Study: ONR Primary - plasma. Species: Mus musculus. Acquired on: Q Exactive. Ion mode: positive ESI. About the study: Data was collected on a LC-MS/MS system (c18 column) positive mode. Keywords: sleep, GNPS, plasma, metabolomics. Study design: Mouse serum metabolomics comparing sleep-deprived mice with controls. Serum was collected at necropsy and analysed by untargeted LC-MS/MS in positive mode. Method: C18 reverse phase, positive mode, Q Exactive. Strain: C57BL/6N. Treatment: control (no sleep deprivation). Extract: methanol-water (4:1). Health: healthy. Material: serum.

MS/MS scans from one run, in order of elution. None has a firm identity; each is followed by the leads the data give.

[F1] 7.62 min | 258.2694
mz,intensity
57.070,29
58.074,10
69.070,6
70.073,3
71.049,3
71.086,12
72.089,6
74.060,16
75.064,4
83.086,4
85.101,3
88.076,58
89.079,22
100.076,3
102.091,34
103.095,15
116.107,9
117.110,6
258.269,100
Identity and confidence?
By mass alone: 57.070 C4H9+. No confident formula. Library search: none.

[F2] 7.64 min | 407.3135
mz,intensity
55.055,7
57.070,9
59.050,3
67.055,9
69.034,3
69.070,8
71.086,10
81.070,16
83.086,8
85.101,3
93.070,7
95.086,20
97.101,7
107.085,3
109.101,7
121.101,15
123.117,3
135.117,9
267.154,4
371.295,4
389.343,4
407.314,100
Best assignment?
By mass alone: 135.117 C10H15+, 123.117 C9H15+, 121.101 C9H13+, 109.101 C8H13+, 107.085 C8H11+, 97.101 C7H13+, 95.086 C7H11+, 93.070 C7H9+, 85.101 C6H13+, 83.086 C6H11+, 81.070 C6H9+, 71.086 C5H11+, 69.070 C5H9+, 69.034 C4H5O+, 67.055 C5H7+, 59.050 C3H7O+, 57.070 C4H9+, 55.055 C4H7+. No confident formula. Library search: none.

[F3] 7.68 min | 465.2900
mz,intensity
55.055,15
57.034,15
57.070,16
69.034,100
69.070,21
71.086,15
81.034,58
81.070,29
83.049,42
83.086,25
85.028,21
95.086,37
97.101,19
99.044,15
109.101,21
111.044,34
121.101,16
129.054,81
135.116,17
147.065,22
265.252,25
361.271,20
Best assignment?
By mass alone: 135.116 C10H15+, 129.054 C6H9O3+, 121.101 C9H13+, 111.044 C6H7O2+, 109.101 C8H13+, 99.044 C5H7O2+, 97.101 C7H13+, 95.086 C7H11+, 85.028 C4H5O2+, 83.086 C6H11+, 83.049 C5H7O+, 81.070 C6H9+, 81.034 C5H5O+, 71.086 C5H11+, 69.070 C5H9+, 69.034 C4H5O+, 57.070 C4H9+, 57.034 C3H5O+, 55.055 C4H7+. No confident formula. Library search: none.

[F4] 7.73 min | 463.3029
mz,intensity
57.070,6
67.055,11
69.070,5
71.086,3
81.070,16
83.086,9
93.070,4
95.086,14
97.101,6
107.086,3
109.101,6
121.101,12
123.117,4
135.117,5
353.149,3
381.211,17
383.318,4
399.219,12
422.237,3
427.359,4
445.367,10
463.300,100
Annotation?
By mass alone: 135.117 C10H15+, 123.117 C9H15+, 121.101 C9H13+, 109.101 C8H13+, 107.086 C8H11+, 97.101 C7H13+, 95.086 C7H11+, 93.070 C7H9+, 83.086 C6H11+, 81.070 C6H9+, 71.086 C5H11+, 69.070 C5H9+, 67.055 C5H7+, 57.070 C4H9+. No confident formula. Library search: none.

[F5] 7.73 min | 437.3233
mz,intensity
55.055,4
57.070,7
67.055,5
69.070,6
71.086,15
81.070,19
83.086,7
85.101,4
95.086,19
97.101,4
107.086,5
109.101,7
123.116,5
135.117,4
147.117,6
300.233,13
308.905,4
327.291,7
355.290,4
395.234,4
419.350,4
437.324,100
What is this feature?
By mass alone: 147.117 C11H15+, 135.117 C10H15+, 123.116 C9H15+, 109.101 C8H13+, 107.086 C8H11+, 97.101 C7H13+, 95.086 C7H11+, 85.101 C6H13+, 83.086 C6H11+, 81.070 C6H9+, 71.086 C5H11+, 69.070 C5H9+, 67.055 C5H7+, 57.070 C4H9+, 55.055 C4H7+. Formula candidates: C30H45S+ (score 0.17, explains 73%). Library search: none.

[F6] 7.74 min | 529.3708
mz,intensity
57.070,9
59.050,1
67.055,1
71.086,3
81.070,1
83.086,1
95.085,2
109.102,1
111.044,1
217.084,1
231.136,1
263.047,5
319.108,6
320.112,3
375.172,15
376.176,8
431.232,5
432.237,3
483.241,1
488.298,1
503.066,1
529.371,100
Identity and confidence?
By mass alone: 111.044 C6H7O2+, 109.102 C8H13+, 95.085 C7H11+, 83.086 C6H11+, 81.070 C6H9+, 71.086 C5H11+, 67.055 C5H7+, 59.050 C3H7O+, 57.070 C4H9+. No confident formula. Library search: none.

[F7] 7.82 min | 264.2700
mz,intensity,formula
55.055,39,C4H7+
57.070,35,C4H9+
67.055,40,C5H7+
69.070,100,C5H9+
71.086,21,C5H11+
81.070,76,C6H9+
83.086,97,C6H11+
85.101,15,C6H13+
93.070,26,C7H9+
95.086,93,C7H11+
97.065,16,
97.101,94,C7H13+
107.086,24,C8H11+
109.101,53,C8H13+
111.080,16,
111.117,40,C8H15+
121.101,52,C9H13+
123.117,28,C9H15+
135.117,66,C10H15+
149.132,36,C11H17+
163.148,16,C12H19+
247.242,70,C18H31+ loss of NH3
What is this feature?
Probably FA 18:1 amide, C18H35NO, as [M+H-H2O]+. Confidence 0.79.

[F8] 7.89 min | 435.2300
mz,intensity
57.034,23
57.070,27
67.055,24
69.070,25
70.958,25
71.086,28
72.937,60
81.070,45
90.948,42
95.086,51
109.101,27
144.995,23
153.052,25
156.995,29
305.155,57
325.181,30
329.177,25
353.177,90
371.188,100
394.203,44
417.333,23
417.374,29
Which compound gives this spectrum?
By mass alone: 109.101 C8H13+, 95.086 C7H11+, 81.070 C6H9+, 71.086 C5H11+, 69.070 C5H9+, 67.055 C5H7+, 57.070 C4H9+, 57.034 C3H5O+. No confident formula. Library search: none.

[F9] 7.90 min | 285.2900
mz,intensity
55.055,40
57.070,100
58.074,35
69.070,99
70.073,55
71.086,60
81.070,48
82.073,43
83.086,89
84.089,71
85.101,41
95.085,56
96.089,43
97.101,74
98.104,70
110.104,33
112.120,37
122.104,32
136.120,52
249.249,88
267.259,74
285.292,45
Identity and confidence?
Ion formula C17H37N2O+; adduct and structure open. A better scan would help confirm this.

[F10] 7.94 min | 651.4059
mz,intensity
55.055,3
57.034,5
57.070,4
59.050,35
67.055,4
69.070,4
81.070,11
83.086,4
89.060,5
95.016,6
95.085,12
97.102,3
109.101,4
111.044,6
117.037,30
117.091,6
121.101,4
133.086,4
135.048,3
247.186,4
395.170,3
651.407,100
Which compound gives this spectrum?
By mass alone: 133.086 C6H13O3+, 121.101 C9H13+, 117.091 C6H13O2+, 111.044 C6H7O2+, 109.101 C8H13+, 97.102 C7H13+, 95.085 C7H11+, 89.060 C4H9O2+, 83.086 C6H11+, 81.070 C6H9+, 69.070 C5H9+, 67.055 C5H7+, 59.050 C3H7O+, 57.070 C4H9+, 57.034 C3H5O+, 55.055 C4H7+. No confident formula. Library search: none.

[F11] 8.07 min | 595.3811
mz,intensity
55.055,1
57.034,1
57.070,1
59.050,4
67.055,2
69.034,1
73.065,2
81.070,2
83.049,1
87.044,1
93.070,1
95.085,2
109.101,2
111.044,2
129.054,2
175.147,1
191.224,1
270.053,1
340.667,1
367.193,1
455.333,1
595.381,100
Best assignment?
By mass alone: 111.044 C6H7O2+, 109.101 C8H13+, 95.085 C7H11+, 93.070 C7H9+, 87.044 C4H7O2+, 81.070 C6H9+, 73.065 C4H9O+, 69.034 C4H5O+, 67.055 C5H7+, 59.050 C3H7O+, 57.070 C4H9+, 57.034 C3H5O+, 55.055 C4H7+. Formula candidates: C37H55O4S+ (score 0.11, explains 88%); C31H56NaO9+ (score 0.08, explains 87%). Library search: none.

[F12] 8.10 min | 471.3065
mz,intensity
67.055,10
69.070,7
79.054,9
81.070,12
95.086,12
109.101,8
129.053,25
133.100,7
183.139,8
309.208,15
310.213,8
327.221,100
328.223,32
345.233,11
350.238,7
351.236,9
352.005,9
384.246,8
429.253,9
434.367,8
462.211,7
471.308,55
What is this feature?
By mass alone: 109.101 C8H13+, 95.086 C7H11+, 81.070 C6H9+, 79.054 C6H7+, 69.070 C5H9+, 67.055 C5H7+. No confident formula. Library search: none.

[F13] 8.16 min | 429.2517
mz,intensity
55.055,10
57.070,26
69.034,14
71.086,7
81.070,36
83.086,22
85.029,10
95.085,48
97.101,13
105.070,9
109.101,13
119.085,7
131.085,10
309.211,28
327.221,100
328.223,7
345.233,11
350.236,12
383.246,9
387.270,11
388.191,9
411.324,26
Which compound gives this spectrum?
By mass alone: 131.085 C10H11+, 119.085 C9H11+, 109.101 C8H13+, 105.070 C8H9+, 97.101 C7H13+, 95.085 C7H11+, 85.029 C4H5O2+, 83.086 C6H11+, 81.070 C6H9+, 71.086 C5H11+, 69.034 C4H5O+, 57.070 C4H9+, 55.055 C4H7+. Formula candidates: C28H33N2O2+ (score 0.15, explains 80%). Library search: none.

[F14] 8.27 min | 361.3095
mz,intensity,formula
55.055,35,C4H7+
57.070,63,C4H9+
67.055,52,C5H7+
69.070,66,C5H9+
79.054,26,C6H7+
81.070,87,C6H9+
83.086,48,C6H11+
85.101,30,C6H13+
91.054,38,C7H7+
93.070,56,C7H9+
95.085,93,C7H11+
105.070,34,C8H9+
107.085,41,C8H11+
109.101,54,C8H13+
119.085,29,C9H11+
121.101,92,C9H13+
123.117,33,C9H15+
133.101,29,C10H13+
135.117,53,C10H15+
316.264,26,
339.162,100,
361.310,57,precursor
What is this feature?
Ion formula C24H41O2+; adduct and structure open. Confidence 1.00.

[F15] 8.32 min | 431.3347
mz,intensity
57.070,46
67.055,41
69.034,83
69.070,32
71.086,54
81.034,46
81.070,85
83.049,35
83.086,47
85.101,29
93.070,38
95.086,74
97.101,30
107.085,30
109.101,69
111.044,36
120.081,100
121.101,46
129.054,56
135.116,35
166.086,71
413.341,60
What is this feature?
By mass alone: 135.116 C10H15+, 129.054 C6H9O3+, 121.101 C9H13+, 120.081 C8H10N+, 111.044 C6H7O2+, 109.101 C8H13+, 107.085 C8H11+, 97.101 C7H13+, 95.086 C7H11+, 93.070 C7H9+, 85.101 C6H13+, 83.086 C6H11+, 83.049 C5H7O+, 81.070 C6H9+, 81.034 C5H5O+, 71.086 C5H11+, 69.070 C5H9+, 69.034 C4H5O+, 67.055 C5H7+, 57.070 C4H9+. No confident formula. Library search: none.
